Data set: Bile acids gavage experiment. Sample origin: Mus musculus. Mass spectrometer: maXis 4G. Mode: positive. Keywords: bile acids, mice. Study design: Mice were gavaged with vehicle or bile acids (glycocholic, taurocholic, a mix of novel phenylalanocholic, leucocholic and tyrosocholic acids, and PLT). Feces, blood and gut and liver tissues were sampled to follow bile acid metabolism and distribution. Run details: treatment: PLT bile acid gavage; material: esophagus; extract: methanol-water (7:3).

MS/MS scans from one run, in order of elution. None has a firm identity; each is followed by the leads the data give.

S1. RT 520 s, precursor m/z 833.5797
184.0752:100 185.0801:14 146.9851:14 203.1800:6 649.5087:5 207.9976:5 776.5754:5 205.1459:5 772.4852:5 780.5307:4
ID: Probably PC 40:7, C48H82NO8P, as [M+H]+. The selected precursor is its M+1 isotope peak. Estimated probability 0.70.

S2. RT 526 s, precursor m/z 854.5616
184.0735:100 854.5643:12[C50H81NO8P+ (precursor)] 301.2079:11 185.0795:8 146.9833:7[C4H4O4P+] 795.4944:5[C47H72O8P+] 123.0471:5 177.1147:5 671.5042:4 191.1240:4
ID: C50H81NO8P+; most likely C50H80NO8P as [M+H]+. No structure assigned. Class: Glycerophospholipids. Estimated probability 0.74.

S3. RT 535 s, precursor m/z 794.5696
184.0752:100 759.5671:13 780.5502:12[C44H79NO8P+] 185.0806:12 791.5499:11 191.1318:11[C12H17NO+•] 794.5753:11[C45H81NO8P+ (precursor)] 782.5492:9 605.5377:8 319.0993:8
ID: C45H81NO8P+; most likely C45H80NO8P as [M+H]+. No structure assigned. Class: Glycerophospholipids. This scan alone may not settle the call. Estimated probability 0.78.

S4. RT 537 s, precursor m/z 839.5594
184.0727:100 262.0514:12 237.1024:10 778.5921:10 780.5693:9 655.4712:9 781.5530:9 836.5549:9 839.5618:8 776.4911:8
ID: Best ion formula, uncertain: C46H81NO10P+. The selected precursor is its M+1 isotope peak. Estimated probability 0.71.

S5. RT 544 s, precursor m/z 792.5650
184.0747:100 605.5472:18 780.5441:16 781.5676:9 606.5433:8[C38H72NO4+] 653.5402:8[C39H73O7+] 789.5456:8 790.5515:7 652.5475:6 185.0810:6
ID: Best ion formula, uncertain: C42H83NO10P+. This scan alone may not settle the call. Estimated probability 0.70.

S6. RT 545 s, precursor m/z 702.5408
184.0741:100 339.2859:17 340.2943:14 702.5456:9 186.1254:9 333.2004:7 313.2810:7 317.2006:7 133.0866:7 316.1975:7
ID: Best ion formula, uncertain: C39H77NO7P+. Class: Glycerophospholipids. Estimated probability 0.79.

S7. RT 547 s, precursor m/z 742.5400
184.0744:100 307.1510:10[C24H19+] 133.0844:10 185.0791:9 166.0938:9 599.5070:9[C39H67O4+] 601.5253:8 103.0811:7 219.1427:7 265.2370:6
ID: Best ion formula, uncertain: C41H77NO8P+. This scan alone may not settle the call. Estimated probability 0.77.

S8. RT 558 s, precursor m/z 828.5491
184.0741:100 645.4892:17 146.9856:16[C4H4O4P+] 769.4696:15 828.5504:14[C46H80NNaO8P+ (precursor)] 623.5073:5 646.4880:5 185.0765:4 770.4767:3 213.1115:3
ID: Best ion formula, uncertain: C46H80NNaO8P+. Class: Glycerophospholipids. Estimated probability 0.89.

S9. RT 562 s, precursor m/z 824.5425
184.0739:100 645.4908:39 769.4816:22 623.5034:16 164.9943:12[C4H6O5P+] 146.9823:9 646.5296:9 133.0886:9 756.5471:8 147.1007:8[C7H15O3+]
ID: Best ion formula, uncertain: C45H79NO10P+. This scan alone may not settle the call. Estimated probability 0.67.

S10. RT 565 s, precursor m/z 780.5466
184.0749:100 146.9846:52[C4H4O4P+] 597.4841:28 780.5524:23[C42H80NNaO8P+ (precursor)] 721.4771:21[C39H71NaO8P+] 575.5034:14 598.4841:10 722.4776:9 86.1010:7 576.5038:4
ID: Best ion formula, uncertain: C42H80NNaO8P+. Class: Glycerophospholipids. Estimated probability 0.62.

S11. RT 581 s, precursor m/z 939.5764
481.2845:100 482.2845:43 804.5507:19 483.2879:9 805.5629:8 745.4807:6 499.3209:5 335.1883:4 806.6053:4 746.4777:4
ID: Tentatively bis(2,4-ditert-butylphenyl) hydrogen phosphite, CC(C)(C)c1ccc(OP(O)Oc2ccc(C(C)(C)C)cc2C(C)(C)C)c(C(C)(C)C)c1 (C28H43O3P, [2M+Na]+). Class: Benzene and substituted derivatives. This ion alone may not settle the call. Estimated probability 0.53.

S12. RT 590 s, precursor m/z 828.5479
184.0756:100 645.4834:40 769.4679:27 146.9821:25 828.5505:20[C48H79NO8P+ (precursor)] 770.4764:15[C44H69NO8P+] 771.4919:13[C45H72O8P+] 647.5006:13 646.4730:9 86.1016:8
ID: Best ion formula, uncertain: C48H79NO8P+. Class: Glycerophospholipids. Estimated probability 0.80.

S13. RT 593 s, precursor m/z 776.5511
184.0734:100 146.9840:77[C4H4O4P+] 597.4843:43 721.4787:21 575.5020:17[C37H67O4+] 576.5020:12[C36H66NO4+] 575.4632:9[C36H64O3P+] 598.4848:9 185.1334:8[C14H17+] 211.0969:8[C11H15O4+]
ID: Best ion formula, uncertain: C45H79NO7P+. This scan alone may not settle the call. Estimated probability 0.54.

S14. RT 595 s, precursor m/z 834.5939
184.0755:100 649.4968:14[C39H70O5P+] 647.4994:11[C36H72O7P+] 832.5982:9 648.5001:9[C35H71NO7P+] 146.9816:8 123.0486:8 773.5055:8 381.1516:8 403.2299:7
ID: C48H85NO8P+; most likely C48H84NO8P as [M+H]+. No structure assigned. Class: Glycerophospholipids. Estimated probability 0.76.

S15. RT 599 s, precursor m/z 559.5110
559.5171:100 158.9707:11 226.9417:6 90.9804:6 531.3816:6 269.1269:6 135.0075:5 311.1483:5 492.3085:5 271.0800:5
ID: Best ion formula, uncertain: C34H68N2NaO2+. This ion alone may not settle the call.

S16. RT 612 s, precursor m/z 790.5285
184.0738:100 185.0776:27 199.0952:13 651.5309:12 135.0066:12 649.5131:11 647.4811:8[C39H68O5P+] 392.2285:8 790.5258:8 164.0103:8[C4H7NO4P+]
ID: Best ion formula, uncertain: C45H77NO8P+. Estimated probability 0.66.

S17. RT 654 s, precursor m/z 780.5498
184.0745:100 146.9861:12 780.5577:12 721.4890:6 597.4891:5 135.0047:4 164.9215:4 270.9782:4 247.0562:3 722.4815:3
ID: C44H79NO8P+; most likely C44H78NO8P as [M+H]+. No structure assigned. Class: Glycerophospholipids. Estimated probability 0.85.

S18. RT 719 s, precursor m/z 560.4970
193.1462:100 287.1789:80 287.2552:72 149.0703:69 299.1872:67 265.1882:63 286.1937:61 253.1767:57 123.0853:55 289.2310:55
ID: Ion formula C34H67NNaO3+; adduct and structure open. This ion alone may not settle the call.

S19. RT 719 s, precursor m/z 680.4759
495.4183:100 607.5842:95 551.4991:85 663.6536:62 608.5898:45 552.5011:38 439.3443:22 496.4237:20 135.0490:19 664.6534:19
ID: Best ion formula, uncertain: C42H67NO4P+. This scan alone may not settle the call. Some main peaks are unassigned, so the spectrum may be mixed.

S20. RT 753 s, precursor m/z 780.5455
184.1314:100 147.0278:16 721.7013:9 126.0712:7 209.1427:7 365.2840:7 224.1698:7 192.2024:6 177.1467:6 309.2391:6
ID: Best ion formula, uncertain: C44H79NO8P+. This scan alone may not settle the call.

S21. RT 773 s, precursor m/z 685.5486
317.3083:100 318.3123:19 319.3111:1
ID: Best ion formula, uncertain: C45H74NaO3+. This scan alone may not settle the call. Some main peaks are unassigned, so the spectrum may be mixed.

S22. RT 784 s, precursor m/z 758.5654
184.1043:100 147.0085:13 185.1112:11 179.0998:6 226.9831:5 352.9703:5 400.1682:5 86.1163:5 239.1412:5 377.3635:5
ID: Best ion formula, uncertain: C42H81NO8P+. Some main peaks are unassigned, so the spectrum may be mixed.

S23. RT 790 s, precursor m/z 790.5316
184.0747:100 790.5307:17[C45H77NO8P+ (precursor)] 651.5394:15[C43H71O4+] 649.5156:13 185.0763:12 605.5498:12[C39H73O4+] 164.0086:11 647.5201:10 648.4984:8 120.9693:8[C2H2O4P+]
ID: Best ion formula, uncertain: C45H77NO8P+. Class: Glycerophospholipids. Estimated probability 0.84.

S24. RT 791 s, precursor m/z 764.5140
184.0739:100 164.0083:24 623.4970:19 622.4913:18 621.4828:15 625.5193:13[C41H69O4+] 627.5218:13 626.5228:12 707.4819:11 762.4946:11
ID: Best ion formula, uncertain: C43H75NO8P+. Class: Glycerophospholipids. Estimated probability 0.76.

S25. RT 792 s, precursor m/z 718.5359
184.0756:100 577.5103:31 578.5123:25[C36H68NO4+] 181.0840:9 579.5421:6 217.0605:6 586.7836:6 164.0123:6 313.2687:6 439.2746:6
ID: Ion formula C39H77NO8P+; adduct and structure open. Class: Glycerophospholipids. This scan alone may not settle the call. Estimated probability 0.95.

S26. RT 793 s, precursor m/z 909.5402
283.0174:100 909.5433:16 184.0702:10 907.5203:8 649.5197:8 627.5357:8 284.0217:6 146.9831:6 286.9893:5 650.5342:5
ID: C47H83NaO13P+; most likely C47H83O13P as [M+Na]+. No structure assigned. Class: Glycerophospholipids. Estimated probability 0.76.

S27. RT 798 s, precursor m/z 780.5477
184.0737:100 146.9844:47[C4H4O4P+] 597.4811:31 780.5488:22[C42H80NNaO8P+ (precursor)] 226.9498:16 721.4757:15[C39H71NaO8P+] 575.5001:9 185.0764:9 598.4928:9 722.4675:8
ID: Best ion formula, uncertain: C42H80NNaO8P+. Class: Glycerophospholipids. Estimated probability 0.62.
